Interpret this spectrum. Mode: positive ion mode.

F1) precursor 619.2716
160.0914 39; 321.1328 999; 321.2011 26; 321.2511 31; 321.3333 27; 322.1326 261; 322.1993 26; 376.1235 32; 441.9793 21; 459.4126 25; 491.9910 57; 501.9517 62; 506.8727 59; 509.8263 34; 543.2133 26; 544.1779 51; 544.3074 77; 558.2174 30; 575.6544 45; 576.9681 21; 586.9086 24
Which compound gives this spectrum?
Tentative composition C30H44NaO12+. Estimated probability 0.84. Retention 12.2 min.
Peak assignments: 321.1328 = C17H21O6+

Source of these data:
Source: Homo sapiens
Acquired on: 6540 Q-TOF LC/MS
Study design: Human MAIT cells from healthy donors were stimulated for 16 h with cytokines (IL-12/IL-18), anti-CD3/CD28 antibodies or both, and compared with unstimulated cells. The study asks how TCR-dependent and TCR-independent stimulation change the intracellular metabolome.
Treatment: unstimulated control
Time: 16 h
Material: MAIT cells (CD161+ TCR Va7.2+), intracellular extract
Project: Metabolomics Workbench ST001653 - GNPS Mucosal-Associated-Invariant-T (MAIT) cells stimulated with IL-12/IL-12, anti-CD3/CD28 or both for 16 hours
